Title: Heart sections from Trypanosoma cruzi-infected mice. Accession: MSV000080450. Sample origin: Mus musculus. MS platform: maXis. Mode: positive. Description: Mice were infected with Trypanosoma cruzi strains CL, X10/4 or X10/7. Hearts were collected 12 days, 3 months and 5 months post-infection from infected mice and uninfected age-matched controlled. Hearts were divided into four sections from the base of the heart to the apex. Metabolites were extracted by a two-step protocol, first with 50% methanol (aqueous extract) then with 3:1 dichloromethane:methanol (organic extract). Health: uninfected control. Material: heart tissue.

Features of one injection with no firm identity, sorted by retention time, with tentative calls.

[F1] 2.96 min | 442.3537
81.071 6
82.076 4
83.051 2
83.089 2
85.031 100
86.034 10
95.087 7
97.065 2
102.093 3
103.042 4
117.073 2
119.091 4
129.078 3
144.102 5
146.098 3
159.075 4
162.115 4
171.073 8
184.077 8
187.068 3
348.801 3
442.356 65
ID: Tentative composition C25H48NO5+. A better scan would help confirm this. Much of the strong signal is not assigned to this ion.

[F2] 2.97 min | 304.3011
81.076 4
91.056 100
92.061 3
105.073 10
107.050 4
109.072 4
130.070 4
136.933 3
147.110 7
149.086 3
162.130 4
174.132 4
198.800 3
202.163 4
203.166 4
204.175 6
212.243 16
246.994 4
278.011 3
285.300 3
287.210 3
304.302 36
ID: Composition C21H38N+; not identified further. A better scan would help confirm this. Much of the strong signal is not assigned to this ion.

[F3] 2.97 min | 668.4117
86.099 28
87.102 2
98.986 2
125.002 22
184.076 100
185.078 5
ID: Candidate ion formulas, none certain: C30H64NNaO11P+, score 0.16.

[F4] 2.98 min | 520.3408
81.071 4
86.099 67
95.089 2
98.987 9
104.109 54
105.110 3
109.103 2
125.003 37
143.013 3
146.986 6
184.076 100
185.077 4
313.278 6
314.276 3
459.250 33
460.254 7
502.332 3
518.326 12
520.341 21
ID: C26H51NO7P+; most likely C26H50NO7P as [M+H]+. No structure assigned.

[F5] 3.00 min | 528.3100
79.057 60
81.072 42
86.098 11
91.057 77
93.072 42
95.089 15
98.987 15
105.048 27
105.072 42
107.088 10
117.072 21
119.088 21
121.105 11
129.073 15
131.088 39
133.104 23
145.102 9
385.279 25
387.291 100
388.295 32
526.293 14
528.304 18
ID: Tentative composition C27H47NO7P+. A better scan would help confirm this. Much of the strong signal is not assigned to this ion.

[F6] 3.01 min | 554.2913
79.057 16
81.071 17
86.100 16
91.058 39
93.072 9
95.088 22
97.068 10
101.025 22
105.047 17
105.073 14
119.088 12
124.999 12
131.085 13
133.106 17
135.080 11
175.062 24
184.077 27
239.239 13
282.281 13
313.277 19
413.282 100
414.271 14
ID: By mass alone: 131.085 C10H11+, 81.071 C6H9+.

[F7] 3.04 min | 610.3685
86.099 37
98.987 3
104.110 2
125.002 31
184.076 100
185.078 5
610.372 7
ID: Tentatively the lipid PC 21:1;O2 (C29H56NO10P, [M+H]+). (p = 0.97)

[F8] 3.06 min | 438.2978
81.072 4
82.068 8
84.083 21
85.032 13
85.057 4
98.986 25
105.070 4
107.087 5 C8H11+
117.004 4
155.013 6
156.020 3
160.044 3
167.143 5 C11H19O+
184.074 4
266.286 100 C18H36N+
267.291 13
284.301 18
325.053 3
362.206 3
364.263 10 C18H39NO4P+ (C3H6O2 lost)
420.293 5
438.301 42 C21H45NO6P+ precursor
ID: Tentatively the lipid LPE O-16:1 (C21H44NO6P, [M+H]+). (p = 0.64)

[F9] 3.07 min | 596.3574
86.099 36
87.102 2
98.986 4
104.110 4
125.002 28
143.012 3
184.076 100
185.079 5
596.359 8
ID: Probably PC 20:1;O2, C28H54NO10P, as [M+H]+. (p = 0.78)

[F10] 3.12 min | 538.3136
79.057 9
81.072 16
85.031 84
95.086 10 C7H11+
98.988 10
101.025 11
104.109 6
125.004 10
143.015 6
155.015 9
159.067 22 C10H9NO+•
160.077 9 C10H10NO+
175.062 8
184.075 24
221.227 7 C16H29+
239.239 8
266.286 28 C18H36N+
267.294 6
282.280 13 C18H36NO+
364.259 18 C18H39NO4P+
397.295 100 C23H41O5+
398.296 31
ID: Tentative composition C25H49NO9P+. A better scan would help confirm this. (p = 0.73)

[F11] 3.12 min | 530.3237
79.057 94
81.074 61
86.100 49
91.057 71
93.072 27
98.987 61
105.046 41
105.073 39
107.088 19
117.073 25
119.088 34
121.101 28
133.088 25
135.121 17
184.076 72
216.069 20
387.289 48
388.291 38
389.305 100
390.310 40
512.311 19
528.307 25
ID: Composition C27H49NO7P+; not identified further.

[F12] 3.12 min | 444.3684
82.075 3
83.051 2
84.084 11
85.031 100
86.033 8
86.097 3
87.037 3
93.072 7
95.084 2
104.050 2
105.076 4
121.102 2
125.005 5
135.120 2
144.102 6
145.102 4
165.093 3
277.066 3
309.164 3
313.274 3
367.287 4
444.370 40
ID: Tentative composition C25H50NO5+. Much of the strong signal is not assigned to this ion.

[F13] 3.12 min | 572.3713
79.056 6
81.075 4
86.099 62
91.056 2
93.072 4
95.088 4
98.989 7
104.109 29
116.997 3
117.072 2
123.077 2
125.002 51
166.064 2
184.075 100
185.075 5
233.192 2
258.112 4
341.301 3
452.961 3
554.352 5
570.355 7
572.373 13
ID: Tentative composition C28H56NNaO7P+. This ion alone may not settle the call. (p = 0.64)

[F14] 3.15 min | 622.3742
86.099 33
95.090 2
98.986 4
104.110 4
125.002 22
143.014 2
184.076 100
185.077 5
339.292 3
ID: C30H57NO10P+; most likely C30H56NO10P as [M+H]+. No structure assigned. Class: Glycerophospholipids. (p = 0.72)

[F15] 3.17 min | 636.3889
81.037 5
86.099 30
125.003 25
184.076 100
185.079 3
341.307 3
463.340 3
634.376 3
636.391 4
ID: Tentative composition C31H59NO10P+.

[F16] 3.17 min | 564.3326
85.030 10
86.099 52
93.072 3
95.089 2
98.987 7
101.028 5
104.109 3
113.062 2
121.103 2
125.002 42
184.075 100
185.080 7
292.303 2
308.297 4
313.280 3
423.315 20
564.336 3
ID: Tentative composition C27H51NO9P+. A better scan would help confirm this. (p = 0.73)

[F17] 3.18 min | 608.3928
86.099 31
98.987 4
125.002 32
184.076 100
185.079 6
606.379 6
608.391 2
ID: Tentatively the lipid PC 22:1;O (C30H58NO9P, [M+H]+). (p = 0.65)

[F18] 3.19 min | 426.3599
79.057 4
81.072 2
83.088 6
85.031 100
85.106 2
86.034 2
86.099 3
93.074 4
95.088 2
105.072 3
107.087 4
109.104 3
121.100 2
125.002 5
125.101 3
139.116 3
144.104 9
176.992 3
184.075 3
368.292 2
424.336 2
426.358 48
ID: Composition C25H48NO4+; not identified further. A better scan would help confirm this. Much of the strong signal is not assigned to this ion.

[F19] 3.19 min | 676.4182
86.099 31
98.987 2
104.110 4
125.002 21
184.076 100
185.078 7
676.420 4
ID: Tentatively the lipid PC 26:3;O2 (C34H62NO10P, [M+H]+). (p = 0.66)

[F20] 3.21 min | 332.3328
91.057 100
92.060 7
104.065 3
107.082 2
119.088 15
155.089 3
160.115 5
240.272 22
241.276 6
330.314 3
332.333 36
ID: Composition C23H42N+; not identified further. A better scan would help confirm this. Much of the strong signal is not assigned to this ion.

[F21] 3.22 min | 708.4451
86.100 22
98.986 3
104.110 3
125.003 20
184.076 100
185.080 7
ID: Tentative composition C35H67NO11P+.

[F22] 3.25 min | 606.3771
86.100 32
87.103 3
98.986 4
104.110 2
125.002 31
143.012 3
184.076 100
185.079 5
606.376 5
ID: Tentatively the lipid PC 22:2;O (C30H56NO9P, [M+H]+). (p = 0.55)
